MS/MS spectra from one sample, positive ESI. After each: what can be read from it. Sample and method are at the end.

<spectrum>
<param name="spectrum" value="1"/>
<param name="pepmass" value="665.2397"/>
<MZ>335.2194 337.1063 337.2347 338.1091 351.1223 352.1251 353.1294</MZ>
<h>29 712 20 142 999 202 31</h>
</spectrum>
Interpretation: Formula candidates: C39H37O10+ 0.18. Elutes at 6.4 min.

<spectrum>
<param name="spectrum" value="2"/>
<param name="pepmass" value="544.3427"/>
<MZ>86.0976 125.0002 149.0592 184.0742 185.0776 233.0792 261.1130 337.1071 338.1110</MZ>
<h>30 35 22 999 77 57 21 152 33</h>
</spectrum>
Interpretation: A weak lead: LPC 20:4, C28H50NO7P, [M+H]+. Elutes at 6.3 min.

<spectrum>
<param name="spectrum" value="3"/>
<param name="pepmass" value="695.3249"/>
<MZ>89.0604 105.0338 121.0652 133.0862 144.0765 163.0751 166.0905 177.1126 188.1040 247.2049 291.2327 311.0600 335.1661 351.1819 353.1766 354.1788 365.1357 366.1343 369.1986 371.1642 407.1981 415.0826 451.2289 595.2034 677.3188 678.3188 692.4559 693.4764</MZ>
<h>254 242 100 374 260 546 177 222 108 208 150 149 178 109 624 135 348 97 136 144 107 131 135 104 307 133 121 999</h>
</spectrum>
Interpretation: Mass differences fit H2O to 677.3188. Fragments with one fitting formula: 89.0604 C4H9O2+. Often a marker: 89.0604 (polyethylene glycol unit); isomers are possible. Elutes at 6.9 min.

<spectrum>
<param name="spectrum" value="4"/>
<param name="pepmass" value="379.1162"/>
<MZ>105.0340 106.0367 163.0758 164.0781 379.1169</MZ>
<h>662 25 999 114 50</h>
<ann>"C7H5O+" "" "C10H11O2+" "" "C20H20NaO6+ precursor"</ann>
</spectrum>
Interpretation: Ion C20H20NaO6+, likely [M+Na]+ of C20H20O6; structure open. Likely class: Benzene and substituted derivatives. Elutes at 6.7 min.
Ranked candidates for C20H20O6 [M+Na]+: CC(COC(=O)C(C)OC(=O)c1ccccc1)OC(=O)c1ccccc1 (in silico) 0.06 | CC(COC(=O)c1ccccc1)OC(=O)C(C)OC(=O)c1ccccc1 (in silico) 0.04 | other 0.90

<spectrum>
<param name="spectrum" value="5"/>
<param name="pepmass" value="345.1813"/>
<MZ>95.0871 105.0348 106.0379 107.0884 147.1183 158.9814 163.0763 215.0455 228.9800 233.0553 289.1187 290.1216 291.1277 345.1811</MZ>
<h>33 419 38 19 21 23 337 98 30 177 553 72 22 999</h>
<ann>"C7H11+" "C7H5O+" "" "" "" "C3H5NaO4P+" "C10H11O2+" "C7H13NaO4P+" "" "C7H15NaO5P+" "C11H23NaO5P+ loss of C4H8" "" "" "C15H31NaO5P+ precursor"</ann>
</spectrum>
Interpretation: Ion C15H31NaO5P+, likely [M+Na]+ of C15H31O5P; structure open. Likely class: Organic phosphonic acids and derivatives. This scan alone may not settle the call. Elutes at 6.5 min.
Ranked candidates for C15H31O5P [M+Na]+: butyl 3-dibutoxyphosphorylpropanoate, CCCCOC(=O)CCP(=O)(OCCCC)OCCCC 0.33 | butyl 2-dibutoxyphosphorylpropanoate, CCCCOC(=O)C(C)P(=O)(OCCCC)OCCCC 0.05 | other 0.62

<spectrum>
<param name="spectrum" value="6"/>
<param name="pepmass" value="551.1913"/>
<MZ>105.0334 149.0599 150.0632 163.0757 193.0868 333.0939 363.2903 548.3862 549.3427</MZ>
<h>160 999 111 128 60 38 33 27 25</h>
<ann>"C7H5O+" "C9H9O2+" "" "C10H11O2+" "C11H13O3+" "" "" "" ""</ann>
</spectrum>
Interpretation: Ion C30H31O10+, likely [M+H]+ of C30H30O10; structure open. Elutes at 6.7 min.
Ranked candidates for C30H30O10 [M+H]+: O=C(OCCOCCOC(=O)c1ccccc1C(=O)OCCOCCOC(=O)c1ccccc1)c1ccccc1 (in silico) 0.19 | other 0.81

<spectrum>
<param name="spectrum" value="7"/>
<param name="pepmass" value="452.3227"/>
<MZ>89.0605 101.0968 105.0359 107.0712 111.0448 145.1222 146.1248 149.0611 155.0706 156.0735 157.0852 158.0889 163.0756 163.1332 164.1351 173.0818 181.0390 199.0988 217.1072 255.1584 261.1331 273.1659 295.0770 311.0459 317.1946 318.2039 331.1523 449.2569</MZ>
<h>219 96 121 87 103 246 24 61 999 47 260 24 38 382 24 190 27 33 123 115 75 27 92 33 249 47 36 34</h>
<ann>"C4H9O2+" "C6H13O+" "" "C4H11O3+" "C6H7O2+" "C8H17O2+" "" "C9H9O2+" "C8H11O3+" "" "C8H13O3+" "" "" "C8H19O3+" "" "C8H13O4+" "" "" "C10H17O5+" "" "" "" "" "" "" "" "" ""</ann>
</spectrum>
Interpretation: Tentatively Bis[2-(2-butoxyethoxy)ethyl] hexandioate, CCCCOCCOCCOC(=O)CCCCC(=O)OCCOCCOCCCC (C22H42O8, [M+NH4]+). Elutes at 6.7 min.
Ranked candidates for C22H42O8 [M+NH4]+: Bis[2-(2-butoxyethoxy)ethyl] hexandioate, CCCCOCCOCCOC(=O)CCCCC(=O)OCCOCCOCCCC 0.67 | bis[2-[2-(2-methylpropoxy)ethoxy]ethyl] hexanedioate, CC(C)COCCOCCOC(=O)CCCCC(=O)OCCOCCOCC(C)C 0.05 | other 0.28

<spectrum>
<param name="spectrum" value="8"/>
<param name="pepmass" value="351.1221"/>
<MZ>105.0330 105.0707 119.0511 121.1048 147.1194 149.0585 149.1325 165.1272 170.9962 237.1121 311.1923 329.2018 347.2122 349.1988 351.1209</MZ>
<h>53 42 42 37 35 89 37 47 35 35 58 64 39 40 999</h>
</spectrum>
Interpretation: Composition C21H19O5+; not identified further. This scan alone may not settle the call. Elutes at 6.4 min.

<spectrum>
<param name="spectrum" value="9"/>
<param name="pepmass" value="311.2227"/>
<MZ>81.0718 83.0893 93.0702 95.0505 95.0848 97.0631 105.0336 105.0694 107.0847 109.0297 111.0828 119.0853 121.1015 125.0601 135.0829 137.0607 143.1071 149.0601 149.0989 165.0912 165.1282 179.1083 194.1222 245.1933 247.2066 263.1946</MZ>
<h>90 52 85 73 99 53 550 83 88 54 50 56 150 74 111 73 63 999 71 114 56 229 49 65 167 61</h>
<ann>"C6H9+" "" "C7H9+" "C6H7O+" "C7H11+" "" "C7H5O+" "C8H9+" "C8H11+" "C6H5O2+" "C7H11O+" "C9H11+" "C9H13+" "C7H9O2+" "C9H11O+" "C8H9O2+" "C8H15O2+" "C9H9O2+" "" "C10H13O2+" "C11H17O+" "C11H15O2+" "" "C17H25O+ loss of CH6O3" "C17H27O+ loss of CH2O2 + H2O" ""</ann>
</spectrum>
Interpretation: Tentative composition C18H31O4+. Elutes at 6.5 min.

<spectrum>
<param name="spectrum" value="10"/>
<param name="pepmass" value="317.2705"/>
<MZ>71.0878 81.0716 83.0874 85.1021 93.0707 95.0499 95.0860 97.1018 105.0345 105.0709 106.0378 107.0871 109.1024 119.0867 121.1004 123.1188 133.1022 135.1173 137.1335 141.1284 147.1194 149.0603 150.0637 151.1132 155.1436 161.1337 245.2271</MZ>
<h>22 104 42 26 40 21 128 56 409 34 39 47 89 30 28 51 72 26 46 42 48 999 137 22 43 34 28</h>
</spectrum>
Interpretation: Ion C18H37O4+, likely [M+H]+ of C18H36O4; structure open. Elutes at 6.2 min.

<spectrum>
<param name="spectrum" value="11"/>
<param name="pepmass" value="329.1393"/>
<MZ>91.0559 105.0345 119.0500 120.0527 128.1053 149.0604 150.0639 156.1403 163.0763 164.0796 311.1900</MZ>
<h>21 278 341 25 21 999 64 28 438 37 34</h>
<ann>"" "C7H5O+" "C8H7O+" "" "" "C9H9O2+" "" "" "C10H11O2+" "" ""</ann>
</spectrum>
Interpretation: Tentatively 2-(2-benzoyloxyethoxy)ethyl 4-methylbenzoate, Cc1ccc(C(=O)OCCOCCOC(=O)c2ccccc2)cc1 (C19H20O5, [M+H]+). Likely class: Benzene and substituted derivatives. Elutes at 6.4 min.
Ranked candidates for C19H20O5 [M+H]+: 2-(2-benzoyloxyethoxy)ethyl 4-methylbenzoate, Cc1ccc(C(=O)OCCOCCOC(=O)c2ccccc2)cc1 0.61 | other 0.39

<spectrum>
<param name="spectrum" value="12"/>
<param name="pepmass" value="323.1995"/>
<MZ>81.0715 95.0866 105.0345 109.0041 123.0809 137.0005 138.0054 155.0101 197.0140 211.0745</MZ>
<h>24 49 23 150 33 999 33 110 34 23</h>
<ann>"" "C7H11+" "" "C2H6O3P+" "" "C3H6O4P+" "" "C3H8O5P+" "" ""</ann>
</spectrum>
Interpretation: [M+H]+ of C15H31O5P, probably butyl 3-dibutoxyphosphorylpropanoate, CCCCOC(=O)CCP(=O)(OCCCC)OCCCC. Likely class: Organic phosphonic acids and derivatives. Elutes at 6.5 min.
Ranked candidates for C15H31O5P [M+H]+: butyl 3-dibutoxyphosphorylpropanoate, CCCCOC(=O)CCP(=O)(OCCCC)OCCCC 0.71 | other 0.29

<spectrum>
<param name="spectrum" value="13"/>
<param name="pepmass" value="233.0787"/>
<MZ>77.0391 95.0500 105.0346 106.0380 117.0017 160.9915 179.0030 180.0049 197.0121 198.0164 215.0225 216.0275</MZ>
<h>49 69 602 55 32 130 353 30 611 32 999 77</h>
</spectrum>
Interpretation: Composition C11H14NaO4+; not identified further. Another ion of the same compound would help confirm this. Some main peaks are unassigned, so the spectrum may be mixed. Elutes at 6.7 min.

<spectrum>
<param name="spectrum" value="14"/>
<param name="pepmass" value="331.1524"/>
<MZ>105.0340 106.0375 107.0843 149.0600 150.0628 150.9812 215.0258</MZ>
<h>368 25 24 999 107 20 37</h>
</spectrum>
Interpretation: No confident match or formula. Elutes at 6.5 min.

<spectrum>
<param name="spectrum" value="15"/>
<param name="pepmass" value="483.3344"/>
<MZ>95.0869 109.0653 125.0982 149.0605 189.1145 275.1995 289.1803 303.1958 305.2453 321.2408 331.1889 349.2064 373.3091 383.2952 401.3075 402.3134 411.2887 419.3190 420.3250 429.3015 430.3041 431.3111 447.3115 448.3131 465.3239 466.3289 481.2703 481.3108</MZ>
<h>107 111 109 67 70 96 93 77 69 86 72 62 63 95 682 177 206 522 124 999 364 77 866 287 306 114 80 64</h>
<ann>"C7H11+" "C7H9O+" "C8H13O+" "C9H9O2+" "C9H17O4+" "C18H27O2+" "" "" "C20H33O2+" "C20H33O3+" "" "" "C25H41O2+" "C26H39O2+" "C26H41O3+ loss of CH6O4" "" "C27H39O3+ loss of H8O4" "C26H43O4+ loss of CH2O2 + H2O" "" "C27H41O4+ loss of 3 H2O" "" "" "C27H43O5+ loss of 2 H2O" "" "C27H45O6+ loss of H2O" "" "" ""</ann>
</spectrum>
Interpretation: Ion C27H47O7+, likely [M+H]+ of C27H46O7; structure open. Elutes at 6.4 min.

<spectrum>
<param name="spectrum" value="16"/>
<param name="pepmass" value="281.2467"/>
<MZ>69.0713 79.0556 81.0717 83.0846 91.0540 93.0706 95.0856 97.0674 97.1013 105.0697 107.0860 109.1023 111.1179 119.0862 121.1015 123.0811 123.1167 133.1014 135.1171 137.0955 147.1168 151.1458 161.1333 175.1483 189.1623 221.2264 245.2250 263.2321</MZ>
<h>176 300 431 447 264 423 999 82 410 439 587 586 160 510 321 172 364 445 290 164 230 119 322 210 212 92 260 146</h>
<ann>"C5H9+" "C6H7+" "C6H9+" "C6H11+" "C7H7+" "C7H9+" "C7H11+" "" "C7H13+" "C8H9+" "C8H11+" "C8H13+" "C8H15+" "C9H11+" "C9H13+" "C8H11O+" "C9H15+" "C10H13+" "C10H15+" "C9H13O+" "C11H15+" "" "" "" "" "C16H29+ loss of C2H4O2" "C18H29+ loss of 2 H2O" ""</ann>
</spectrum>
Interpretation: Composition C18H33O2+; not identified further. Likely class: Fatty Acyls. This scan alone may not settle the call. Elutes at 6.9 min.

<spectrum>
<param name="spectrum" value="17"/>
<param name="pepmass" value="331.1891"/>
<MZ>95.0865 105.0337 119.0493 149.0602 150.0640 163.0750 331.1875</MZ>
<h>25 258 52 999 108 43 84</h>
<ann>"" "C7H5O+" "C8H7O+" "C9H9O2+" "" "" "C18H28NaO4+ precursor"</ann>
</spectrum>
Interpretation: Tentatively 2-(2-heptoxyethoxy)ethyl benzoate, CCCCCCCOCCOCCOC(=O)c1ccccc1 (C18H28O4, [M+Na]+). Elutes at 6.4 min.
Ranked candidates for C18H28O4 [M+Na]+: 2-(2-heptoxyethoxy)ethyl benzoate, CCCCCCCOCCOCCOC(=O)c1ccccc1 0.58 | other 0.42

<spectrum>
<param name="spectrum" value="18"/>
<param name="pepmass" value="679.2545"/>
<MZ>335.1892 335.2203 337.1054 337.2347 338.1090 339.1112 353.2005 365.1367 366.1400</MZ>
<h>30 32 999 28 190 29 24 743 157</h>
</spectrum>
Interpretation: Tentative composition C38H40NaO10+. Another ion of the same compound would help confirm this. Elutes at 6.6 min.

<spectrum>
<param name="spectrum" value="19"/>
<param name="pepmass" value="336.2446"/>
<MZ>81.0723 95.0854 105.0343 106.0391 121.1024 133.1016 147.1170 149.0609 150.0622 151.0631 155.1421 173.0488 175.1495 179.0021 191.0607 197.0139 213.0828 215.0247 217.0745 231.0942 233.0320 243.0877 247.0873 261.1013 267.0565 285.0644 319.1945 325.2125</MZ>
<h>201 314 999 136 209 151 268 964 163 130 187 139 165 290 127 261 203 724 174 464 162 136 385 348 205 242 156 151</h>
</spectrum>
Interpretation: Fragments with one fitting formula: 121.1024 C9H13+. Elutes at 6.2 min.

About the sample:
Organism: Homo sapiens
MS platform: maXis
Preparation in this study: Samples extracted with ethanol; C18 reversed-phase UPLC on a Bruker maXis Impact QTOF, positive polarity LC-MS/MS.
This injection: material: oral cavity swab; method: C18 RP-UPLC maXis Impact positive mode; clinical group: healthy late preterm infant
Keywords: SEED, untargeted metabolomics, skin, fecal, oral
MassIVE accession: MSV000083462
